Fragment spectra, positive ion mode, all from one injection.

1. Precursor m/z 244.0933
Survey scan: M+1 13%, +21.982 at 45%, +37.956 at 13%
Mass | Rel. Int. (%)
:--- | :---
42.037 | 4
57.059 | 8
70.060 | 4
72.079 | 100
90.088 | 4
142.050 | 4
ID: Best ion formula, uncertain: C12H15NNaO3+. Possibly formed in the source. Some main peaks are unassigned, so the spectrum may be mixed. Retention time: 357 s.

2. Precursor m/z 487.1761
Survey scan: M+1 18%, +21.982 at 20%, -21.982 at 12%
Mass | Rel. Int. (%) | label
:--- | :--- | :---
87.047 | 25 | 
104.067 | 75 | 
168.058 | 25 | 
204.065 | 25 | C11H10NO3+
204.095 | 100 | 
222.091 | 50 | 
222.102 | 25 | 
366.142 | 25 | 
471.204 | 50 | 
487.172 | 25 | 
ID: Best ion formula, uncertain: C14H37N2O12P2+. Another ion of the same compound would help confirm this. Retention time: 357 s.

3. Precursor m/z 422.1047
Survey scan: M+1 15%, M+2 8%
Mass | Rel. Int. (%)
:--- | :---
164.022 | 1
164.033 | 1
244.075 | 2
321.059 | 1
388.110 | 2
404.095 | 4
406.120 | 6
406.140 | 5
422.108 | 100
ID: Best ion formula, uncertain: C14H25KNO11+. Another ion of the same compound would help confirm this. Retention time: 358 s.

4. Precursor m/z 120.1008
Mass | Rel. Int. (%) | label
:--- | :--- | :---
56.049 | 100 | C3H6N+ (loss of C2H8O2)
57.033 | 17 | C3H5O+ (loss of C2H9NO)
58.067 | 4 | 
74.061 | 15 | C3H8NO+ (loss of C2H6O)
ID: Likely formula C5H13NO2 ([M+H]+, ion C5H14NO2+). A better scan would help confirm this. The spectrum may be mixed. Retention time: 359 s.
Ranked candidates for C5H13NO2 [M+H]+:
- 0.28 2-(ethylamino)propane-1,1-diol, CCNC(C)C(O)O
- 0.72 not listed

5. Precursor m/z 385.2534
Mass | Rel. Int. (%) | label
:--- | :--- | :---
70.065 | 37 | C4H8N+
98.064 | 24 | 
112.080 | 12 | 
112.085 | 24 | 
116.066 | 12 | 
128.953 | 24 | 
138.045 | 12 | 
139.066 | 24 | 
157.103 | 24 | 
164.022 | 12 | 
175.113 | 37 | C12H15O+
175.124 | 12 | C11H15N2+
195.114 | 12 | C10H15N2O2+ (loss of C7H18N4O2)
205.086 | 12 | C12H13O3+ (loss of C5H20N6O)
211.141 | 12 | C6H19N4O4+ (loss of C11H14N2)
220.116 | 12 | 
229.156 | 49 | C11H21N2O3+ (loss of C6H12N4O)
237.122 | 12 | C12H17N2O3+ (loss of C5H16N4O)
237.135 | 24 | C11H17N4O2+ (loss of C6H16N2O2)
239.004 | 12 | 
254.161 | 24 | C11H20N5O2+ (loss of C6H13NO2)
255.141 | 24 | 
255.164 | 37 | 
271.179 | 12 | 
272.149 | 12 | C14H18N5O+ (loss of C3H15NO3)
272.172 | 24 | C11H22N5O3+ (loss of C6H11NO)
308.183 | 12 | 
326.208 | 24 | C16H28N3O4+ (loss of CH5N3)
349.224 | 12 | 
367.269 | 12 | 
368.234 | 61 | 
368.255 | 24 | 
385.255 | 100 | C17H33N6O4+ precursor
ID: Best ion formula, uncertain: C17H33N6O4+. A better scan would help confirm this. Retention time: 359 s.
Ranked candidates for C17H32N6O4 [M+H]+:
- 0.05 leucylprolylarginine, CC(C)CC(N)C(=O)N1CCCC1C(=O)NC(CCCN=C(N)N)C(=O)O
- 0.04 Pro-Arg-Ile, CCC(C)C(NC(=O)C(CCCN=C(N)N)NC(=O)C1CCCN1)C(=O)O
- 0.04 Pro-Leu-Arg, CC(C)CC(NC(=O)C1CCCN1)C(=O)NC(CCCN=C(N)N)C(=O)O
- 0.03 Ile-Pro-Arg, CCC(C)C(N)C(=O)N1CCCC1C(=O)NC(CCCN=C(N)N)C(=O)O
- 0.84 not listed

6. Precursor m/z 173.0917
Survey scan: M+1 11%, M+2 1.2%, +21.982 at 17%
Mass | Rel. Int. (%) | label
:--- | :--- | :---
70.066 | 100 | C4H8N+ (loss of C3H5NO3)
ID: Likely formula C7H12N2O3 ([M+H]+, ion C7H13N2O3+). Class: Carboxylic acids and derivatives. A better scan would help confirm this. Retention time: 359 s.
Ranked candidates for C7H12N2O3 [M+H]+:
- 0.11 H-pro-gly-oh, O=C(O)CNC(=O)C1CCCN1
- 0.89 not listed

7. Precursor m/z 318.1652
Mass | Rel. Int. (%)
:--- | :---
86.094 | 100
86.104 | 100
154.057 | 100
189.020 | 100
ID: The ion is C13H24N3O6+. A better scan would help confirm this. Some main peaks are unassigned, so the spectrum may be mixed. The spectrum may be mixed. Retention time: 360 s.

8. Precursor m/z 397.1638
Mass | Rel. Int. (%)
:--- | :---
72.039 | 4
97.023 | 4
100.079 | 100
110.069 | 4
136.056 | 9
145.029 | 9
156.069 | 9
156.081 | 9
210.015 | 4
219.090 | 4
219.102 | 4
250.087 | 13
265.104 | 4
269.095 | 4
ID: The ion is C16H25N6O4S+. A better scan would help confirm this. Some main peaks are unassigned, so the spectrum may be mixed. Retention time: 361 s.

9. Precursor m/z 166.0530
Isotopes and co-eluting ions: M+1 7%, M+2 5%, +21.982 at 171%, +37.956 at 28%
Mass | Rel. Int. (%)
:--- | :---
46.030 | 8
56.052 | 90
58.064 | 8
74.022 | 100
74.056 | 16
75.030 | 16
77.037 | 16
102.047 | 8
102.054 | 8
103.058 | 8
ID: The ion is C5H12NO3S+. A better scan would help confirm this. Some main peaks are unassigned, so the spectrum may be mixed. Retention time: 362 s.

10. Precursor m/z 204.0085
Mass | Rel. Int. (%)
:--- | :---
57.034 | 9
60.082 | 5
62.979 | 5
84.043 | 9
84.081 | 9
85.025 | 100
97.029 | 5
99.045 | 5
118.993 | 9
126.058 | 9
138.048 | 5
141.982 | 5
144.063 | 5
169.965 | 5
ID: Best ion formula, uncertain: C5H11KNO3S+. Another ion of the same compound would help confirm this. Some main peaks are unassigned, so the spectrum may be mixed. The spectrum may be mixed. Retention time: 362 s.

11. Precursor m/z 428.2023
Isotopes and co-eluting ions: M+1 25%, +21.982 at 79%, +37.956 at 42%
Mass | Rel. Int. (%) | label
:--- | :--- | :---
60.080 | 13 | C3H10N+
86.090 | 13 | 
104.112 | 64 | 
125.000 | 13 | C2H6O4P+
128.948 | 13 | 
184.076 | 100 | C12H10NO+
254.962 | 13 | 
410.168 | 13 | 
410.214 | 13 | 
ID: A weak lead: LPC 9:1;O2, C17H34NO9P, [M+H]+. A better scan would help confirm this. Retention time: 362 s.

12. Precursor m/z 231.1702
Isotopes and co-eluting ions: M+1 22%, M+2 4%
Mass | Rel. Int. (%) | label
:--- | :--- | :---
43.020 | 5 | 
44.049 | 3 | 
60.043 | 5 | C2H6NO+ (loss of C9H17NO2)
60.080 | 24 | C3H10N+ protonated trimethylamine
67.053 | 10 | C5H7+ (loss of C6H16N2O3)
69.071 | 5 | C5H9+ (loss of C6H14N2O3)
72.045 | 5 | C3H6NO+ (loss of C8H17NO2)
74.027 | 3 | 
84.079 | 100 | C5H10N+ (loss of C6H13NO3)
85.065 | 8 | C5H9O+ (loss of C6H14N2O2)
86.091 | 14 | 
102.096 | 5 | 
110.093 | 5 | 
110.101 | 3 | 
126.093 | 40 | 
128.103 | 6 | 
130.086 | 50 | C6H12NO2+ (loss of C5H11NO)
144.132 | 3 | 
154.078 | 5 | 
172.099 | 5 | 
189.156 | 6 | 
231.172 | 28 | C11H23N2O3+ precursor
ID: Likely (5-acetamido-5-carboxypentyl)-trimethylazanium, CC(=O)NC(CCCC[N+](C)(C)C)C(=O)O (C11H23N2O3, [M]+). Retention time: 363 s.
Ranked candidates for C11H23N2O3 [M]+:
- 0.74 (5-acetamido-5-carboxypentyl)-trimethylazanium, CC(=O)NC(CCCC[N+](C)(C)C)C(=O)O
- 0.26 not listed

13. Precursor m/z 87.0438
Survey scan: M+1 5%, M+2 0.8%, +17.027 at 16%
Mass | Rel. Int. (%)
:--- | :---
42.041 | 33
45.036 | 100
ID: The ion is C4H7O2+. A better scan would help confirm this. Some main peaks are unassigned, so the spectrum may be mixed. Retention time: 364 s.

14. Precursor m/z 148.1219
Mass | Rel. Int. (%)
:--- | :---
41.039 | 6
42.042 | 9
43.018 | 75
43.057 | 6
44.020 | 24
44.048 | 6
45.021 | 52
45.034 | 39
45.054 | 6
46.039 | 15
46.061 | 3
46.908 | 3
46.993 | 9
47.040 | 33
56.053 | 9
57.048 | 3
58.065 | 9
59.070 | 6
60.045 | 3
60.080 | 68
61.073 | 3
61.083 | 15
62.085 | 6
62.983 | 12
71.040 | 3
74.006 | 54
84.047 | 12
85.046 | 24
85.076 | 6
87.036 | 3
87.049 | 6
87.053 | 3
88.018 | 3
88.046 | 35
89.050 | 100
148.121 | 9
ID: Mass differences fit C3H9N to 89.050. No formula scored well. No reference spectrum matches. The spectrum may be mixed. Retention time: 365 s.

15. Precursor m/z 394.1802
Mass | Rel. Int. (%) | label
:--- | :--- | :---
44.049 | 10 | C2H6N+
45.032 | 6 | C2H5O+
60.044 | 15 | C2H6NO+
70.064 | 10 | C4H8N+
74.062 | 31 | 
81.037 | 10 | 
84.043 | 20 | C4H6NO+
89.058 | 10 | 
96.037 | 10 | 
97.030 | 6 | 
98.060 | 15 | C5H8NO+
99.046 | 10 | 
108.039 | 6 | 
116.066 | 6 | 
120.003 | 6 | 
126.055 | 100 | C6H8NO2+
127.037 | 15 | 
128.949 | 6 | 
133.076 | 6 | C8H9N2+
138.055 | 59 | C7H8NO2+
144.068 | 76 | 
168.060 | 25 | C3H10N3O5+
168.071 | 15 | 
173.092 | 15 | C7H13N2O3+
177.103 | 6 | C10H13N2O+
185.084 | 10 | 
186.066 | 25 | C10H8N3O+
191.103 | 46 | C7H15N2O4+
204.081 | 25 | 
207.020 | 10 | 
226.026 | 6 | 
231.102 | 10 | C14H15O3+ (loss of CH13N3O6)
234.928 | 15 | 
262.104 | 15 | C9H16N3O6+ (loss of C6H12O3)
262.115 | 10 | 
394.176 | 15 | 
ID: Best ion formula, uncertain: C15H28N3O9+. A better scan would help confirm this. Retention time: 366 s.
Ranked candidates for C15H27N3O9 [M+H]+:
- 0.04 COC(=O)CNC(=O)C(N)C(C)OC1OC(CO)C(O)C(O)C1NC(C)=O (in silico)
- 0.03 CCOCC(=O)NCNC(=O)COC1OC(CO)C(O)C(O)C1NC(C)=O
- 0.03 CC(=O)NC1C(OC(C)C(NC(=O)C(C)N)C(=O)O)OC(CO)C(O)C1O (in silico)
- 0.90 not listed

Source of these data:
Source: Homo sapiens
Acquired on: ABI Sciex 6600 TripleTOF
Material: Cultured cells
Genotype: circLARP2 knockout
Strain: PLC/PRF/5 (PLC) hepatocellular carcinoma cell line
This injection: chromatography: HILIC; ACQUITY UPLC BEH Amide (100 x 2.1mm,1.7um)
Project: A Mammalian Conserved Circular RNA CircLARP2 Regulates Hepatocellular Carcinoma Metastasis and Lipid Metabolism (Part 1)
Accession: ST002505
